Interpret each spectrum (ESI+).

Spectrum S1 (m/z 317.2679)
strong (>30%): 225.2206 [C15H29O+ loss of C3H8O3] 299.2567 [C18H35O3+ loss of H2O]
medium (5-30%): 95.0857 [C7H11+] 97.1015 [C7H13+] 109.1008 [C8H13+] 111.1184 123.1171 [C9H15+] 125.1305 137.1306 207.2099 [C15H27+] 243.2330 [C15H31O2+ loss of C3H6O2] 300.2604
weak (<5%): 226.2243 317.2697 [C18H37O4+ precursor]
Annotation?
Probably MG 15:0, C18H36O4, as [M+H]+. Confidence 0.81. RT 6.7 min.

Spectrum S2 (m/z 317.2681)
strong (>30%): 225.2213 [C15H29O+ loss of C3H8O3] 299.2569 [C18H35O3+ loss of H2O]
medium (5-30%): 95.0871 109.1022 [C8H13+] 226.2230 243.2333 [C15H31O2+ loss of C3H6O2] 300.2609
weak (<5%): 97.1016 123.1171 [C9H15+] 125.1337 137.1305 151.1451 315.1409 317.2660 [C18H37O4+ precursor]
Identity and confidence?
Probably MG 15:0, C18H36O4, as [M+H]+. Confidence 0.81. RT 6.9 min.

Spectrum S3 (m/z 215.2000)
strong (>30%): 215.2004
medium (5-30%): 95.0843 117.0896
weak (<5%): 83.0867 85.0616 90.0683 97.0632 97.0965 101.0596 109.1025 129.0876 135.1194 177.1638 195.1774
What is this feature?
Ion C13H27O2+, likely [M+H]+ of C13H26O2; structure open. RT 6.6 min.

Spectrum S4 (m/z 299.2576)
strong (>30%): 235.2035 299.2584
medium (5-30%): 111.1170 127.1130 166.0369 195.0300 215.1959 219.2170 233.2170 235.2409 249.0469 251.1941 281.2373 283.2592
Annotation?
The ion is C18H35O3+. RT 6.6 min.

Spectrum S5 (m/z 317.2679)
strong (>30%): 151.0965 [C6H15O4+] 225.2203 [C15H29O+ loss of C3H8O3] 299.2569 [C18H35O3+ loss of H2O]
medium (5-30%): 89.0600 95.0848 [C7H11+] 97.1032 109.1024 123.1193 125.1337 137.1355 207.2120 [C15H27+] 208.2141 243.2272 300.2612
Identity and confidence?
Tentatively the lipid MG 15:0 (C18H36O4, [M+H]+). A better scan would help confirm this. Confidence 0.54. RT 6.7 min.

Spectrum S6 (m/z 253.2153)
strong (>30%): 217.1942 [C16H25+ loss of 2 H2O] 235.2061 [C16H27O+ loss of H2O] 253.2150 [C16H29O2+ precursor]
medium (5-30%): 97.0994 107.0813 111.1190 125.1326 [C9H17+] 137.1304 164.9793 165.1268 [C11H17O+ loss of C5H12O] 188.0004 193.1890 218.1954 236.2081
What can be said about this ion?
The ion is C16H29O2+. A better scan would help confirm this. Confidence 0.98. RT 6.8 min.

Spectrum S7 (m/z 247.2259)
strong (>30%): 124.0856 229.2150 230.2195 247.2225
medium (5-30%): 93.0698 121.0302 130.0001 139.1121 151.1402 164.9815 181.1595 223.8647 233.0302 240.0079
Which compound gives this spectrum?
Tentative composition C14H31O3+. A better scan would help confirm this. RT 7.0 min.

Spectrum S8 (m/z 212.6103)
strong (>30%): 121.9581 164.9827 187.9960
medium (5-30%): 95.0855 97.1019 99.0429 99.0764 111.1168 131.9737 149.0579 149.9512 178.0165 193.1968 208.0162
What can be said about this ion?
Unknown. RT 6.8 min.

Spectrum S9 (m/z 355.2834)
strong (>30%): 117.0538 [C5H9O3+] 245.2258 [C18H29+] 263.2345 [C18H31O+ loss of C3H8O3] 337.2745 [C21H37O3+ loss of H2O] 355.2848 [C21H39O4+ precursor]
medium (5-30%): 95.0842 [C7H11+] 109.1017 [C8H13+] 121.0996 135.1160 [C10H15+] 163.1472 [C12H19+] 246.2287 264.2391 313.1458 338.2788
Identity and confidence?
Probably MG 18:2, C21H38O4, as [M+H]+. Confidence 0.80. RT 6.9 min.

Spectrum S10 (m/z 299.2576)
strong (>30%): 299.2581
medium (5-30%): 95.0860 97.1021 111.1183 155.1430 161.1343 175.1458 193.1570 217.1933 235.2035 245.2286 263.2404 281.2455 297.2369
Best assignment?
The ion is C18H35O3+. RT 6.7 min.

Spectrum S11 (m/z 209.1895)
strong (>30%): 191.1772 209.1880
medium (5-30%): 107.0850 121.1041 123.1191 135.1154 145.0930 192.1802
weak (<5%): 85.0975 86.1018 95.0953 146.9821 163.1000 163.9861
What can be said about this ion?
Ion C14H25O+, likely [M+H]+ of C14H24O; structure open. RT 6.6 min.

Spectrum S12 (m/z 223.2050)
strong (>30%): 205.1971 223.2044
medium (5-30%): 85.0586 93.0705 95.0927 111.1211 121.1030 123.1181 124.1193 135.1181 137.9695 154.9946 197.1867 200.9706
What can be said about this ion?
The ion is C15H27O+. May be an in-source fragment. RT 6.9 min.

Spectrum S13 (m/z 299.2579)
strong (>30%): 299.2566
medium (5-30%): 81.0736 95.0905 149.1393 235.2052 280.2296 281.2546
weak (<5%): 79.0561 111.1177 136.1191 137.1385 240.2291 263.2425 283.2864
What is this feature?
Tentative composition C18H35O3+. RT 6.6 min.

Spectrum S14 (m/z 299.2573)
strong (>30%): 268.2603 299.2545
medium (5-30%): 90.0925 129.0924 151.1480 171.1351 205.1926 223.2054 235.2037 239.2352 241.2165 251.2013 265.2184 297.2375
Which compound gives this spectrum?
Losses from the precursor: C2H4O2 to 239.2352. Fragments with one fitting formula: 151.1480 C11H19+, 90.0925 C4H12NO+. RT 6.8 min.

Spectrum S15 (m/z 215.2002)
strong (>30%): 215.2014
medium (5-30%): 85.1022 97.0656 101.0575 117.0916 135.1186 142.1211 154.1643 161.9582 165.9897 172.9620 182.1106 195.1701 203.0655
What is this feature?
Ion C13H27O2+, likely [M+H]+ of C13H26O2; structure open. RT 6.6 min.

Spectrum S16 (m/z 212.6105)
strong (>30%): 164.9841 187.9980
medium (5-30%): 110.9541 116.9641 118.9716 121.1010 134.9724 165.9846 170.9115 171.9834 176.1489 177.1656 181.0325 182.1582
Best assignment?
Unknown. RT 6.8 min.

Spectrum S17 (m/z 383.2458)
strong (>30%): 107.0704 [C4H11O3+]
medium (5-30%): 108.0743 187.0274 [C4H11O6S+] 303.2887 [C18H39O3+ loss of SO3]
weak (<5%): 89.0609 205.0364 304.2957 305.2556
What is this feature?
Likely 2-(2-tetradecoxyethoxy)ethyl hydrogen sulfate, CCCCCCCCCCCCCCOCCOCCOS(=O)(=O)O or a close isomer (C18H38O6S, [M+H]+). Class: Organic sulfuric acids and derivatives. Confidence 0.75. RT 6.6 min.
Chance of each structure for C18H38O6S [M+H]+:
  2-(2-tetradecoxyethoxy)ethyl hydrogen sulfate, CCCCCCCCCCCCCCOCCOCCOS(=O)(=O)O, p=0.75
  none of these, p=0.25

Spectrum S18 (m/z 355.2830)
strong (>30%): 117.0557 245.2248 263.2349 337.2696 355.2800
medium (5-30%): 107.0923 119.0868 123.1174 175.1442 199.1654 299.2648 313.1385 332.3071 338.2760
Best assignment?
Formula candidates: C21H39O4+ 0.88. The first would be C21H38O4 as [M+H]+. If C21H39O4+: assigned ions: 263.2349 C18H31O+, 245.2248 C18H29+, 123.1174 C9H15+, 117.0557 C5H9O3+. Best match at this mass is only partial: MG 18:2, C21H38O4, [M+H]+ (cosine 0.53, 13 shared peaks). RT 6.9 min.

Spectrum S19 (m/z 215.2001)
strong (>30%): 215.2006 [C13H27O2+ precursor]
medium (5-30%): 89.0603 103.0768
weak (<5%): 85.1012 [C6H13+] 97.0639 [C6H9O+] 97.1005 [C7H13+] 109.1019 [C8H13+] 117.0916 [C6H13O2+ loss of C7H14] 123.1111 125.0956 139.1095 172.9768 192.1617 195.1763
Annotation?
The ion is C13H27O2+. A better scan would help confirm this. Confidence 0.98. RT 6.7 min.
Chance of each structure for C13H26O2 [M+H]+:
  Methyl laurate, CCCCCCCCCCCC(=O)OC, p=0.23
  7,9,9-trimethyldecanoic acid, CC(CCCCCC(=O)O)CC(C)(C)C, p=0.03
  none of these, p=0.74

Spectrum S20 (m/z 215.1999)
strong (>30%): 215.2002 [C13H27O2+ precursor]
medium (5-30%): 89.0599 103.0763 [C5H11O2+]
weak (<5%): 85.1025 97.1000 [C7H13+] 101.0597 [C5H9O2+] 104.0791 107.0853 [C8H11+] 117.0915 [C6H13O2+ loss of C7H14] 125.0967 135.1003 137.1292 173.1556 197.1871
Best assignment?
Ion C13H27O2+, likely [M+H]+ of C13H26O2; structure open. Class: Fatty Acyls. Confidence 0.73. RT 6.7 min.
Chance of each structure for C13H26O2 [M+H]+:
  Methyl laurate, CCCCCCCCCCCC(=O)OC, p=0.25
  7,9,9-trimethyldecanoic acid, CC(CCCCCC(=O)O)CC(C)(C)C, p=0.04
  none of these, p=0.71

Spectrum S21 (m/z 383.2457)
strong (>30%): 107.0700 [C4H11O3+]
medium (5-30%): 187.0277 [C4H11O6S+] 303.2889 [C18H39O3+ loss of SO3]
weak (<5%): 89.0600 [C4H9O2+] 188.0309 304.2919 381.2599
What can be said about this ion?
Likely 2-(2-tetradecoxyethoxy)ethyl hydrogen sulfate, CCCCCCCCCCCCCCOCCOCCOS(=O)(=O)O or a close isomer (C18H38O6S, [M+H]+). Class: Organic sulfuric acids and derivatives. Confidence 0.75. RT 6.6 min.
Chance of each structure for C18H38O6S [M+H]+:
  2-(2-tetradecoxyethoxy)ethyl hydrogen sulfate, CCCCCCCCCCCCCCOCCOCCOS(=O)(=O)O, p=0.75
  none of these, p=0.25

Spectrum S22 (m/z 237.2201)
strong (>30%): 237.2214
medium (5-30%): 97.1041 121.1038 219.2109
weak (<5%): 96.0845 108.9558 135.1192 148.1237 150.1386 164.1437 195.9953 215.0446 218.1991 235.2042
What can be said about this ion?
Tentative composition C16H29O+. RT 6.8 min.

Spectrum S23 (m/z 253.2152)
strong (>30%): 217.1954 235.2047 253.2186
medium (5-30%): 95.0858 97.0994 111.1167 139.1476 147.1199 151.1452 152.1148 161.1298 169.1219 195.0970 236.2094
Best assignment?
Losses from the precursor: H2O to 235.2047, 2 H2O to 217.1954. Formula candidates: C16H29O2+ 0.91. If C16H29O2+: assigned ions: 235.2047 C16H27O+, 217.1954 C16H25+, 169.1219 C10H17O2+, 139.1476 C10H19+, 111.1167 C8H15+, 95.0858 C7H11+. RT 6.8 min.

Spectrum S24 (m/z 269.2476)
strong (>30%): 219.2118 [C16H27+ loss of CH6O2] 229.2171 [C14H29O2+ loss of C3H4] 237.2221 [C16H29O+ loss of CH4O] 269.2460 [C17H33O2+ precursor]
medium (5-30%): 95.0877 97.0665 109.1022 [C8H13+] 121.1032 135.1195 149.1322 163.1475 211.2063 [C14H27O+ loss of C3H6O] 238.2226 247.2265
What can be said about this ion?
Probably FA 16:1 methyl ester, C17H32O2, as [M+H]+. A better scan would help confirm this. Confidence 0.70. RT 6.9 min.

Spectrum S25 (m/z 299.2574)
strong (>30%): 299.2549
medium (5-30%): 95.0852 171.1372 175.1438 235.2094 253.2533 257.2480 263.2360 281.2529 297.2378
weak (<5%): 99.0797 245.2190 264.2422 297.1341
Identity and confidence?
The ion is C18H35O3+. RT 6.6 min.

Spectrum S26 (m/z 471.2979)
strong (>30%): 391.3409 [C22H47O5+ loss of SO3] 392.3421
medium (5-30%): 89.0613 133.0865 [C6H13O3+] 195.1204 [C12H19S+] 393.3500
weak (<5%): 177.1121 [C8H17O4+] 237.2220 285.2713 383.1850
Annotation?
Likely CCCCCCCCCCCCCCOCCOCCOCCOCCOS(=O)(=O)O or a close isomer (C22H46O8S, [M+H]+). Class: Organic sulfuric acids and derivatives. Confidence 0.71. RT 6.8 min.
Chance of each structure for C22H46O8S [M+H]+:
  CCCCCCCCCCCCCCOCCOCCOCCOCCOS(=O)(=O)O, p=0.71
  none of these, p=0.29

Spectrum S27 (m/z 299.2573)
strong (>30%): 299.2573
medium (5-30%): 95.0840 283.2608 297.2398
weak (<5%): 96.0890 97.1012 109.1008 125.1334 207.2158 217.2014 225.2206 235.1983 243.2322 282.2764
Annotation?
The ion is C18H35O3+. RT 6.7 min.

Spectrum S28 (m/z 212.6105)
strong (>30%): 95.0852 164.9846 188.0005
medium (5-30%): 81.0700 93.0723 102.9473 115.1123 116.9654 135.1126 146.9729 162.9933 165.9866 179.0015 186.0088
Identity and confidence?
No annotation. RT 6.7 min.

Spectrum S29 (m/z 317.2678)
strong (>30%): 225.2196 [C15H29O+ loss of C3H8O3] 299.2575 [C18H35O3+ loss of H2O]
medium (5-30%): 95.0854 [C7H11+] 97.1012 [C7H13+] 109.1010 [C8H13+] 111.1173 [C8H15+] 123.1169 [C9H15+] 137.1336 151.1480 [C11H19+] 207.2088 [C15H27+] 226.2239 243.2308 [C15H31O2+ loss of C3H6O2] 300.2615 317.2663 [C18H37O4+ precursor]
Annotation?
Probably MG 15:0, C18H36O4, as [M+H]+. Confidence 0.81. RT 6.8 min.

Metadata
Organism: Homo sapiens
Instrument: maXis
Preparation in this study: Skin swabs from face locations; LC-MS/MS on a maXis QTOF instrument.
Material: facial skin swab
Treatment: Colgate facial cleanser
Time: day 14, 88 hours after use
Data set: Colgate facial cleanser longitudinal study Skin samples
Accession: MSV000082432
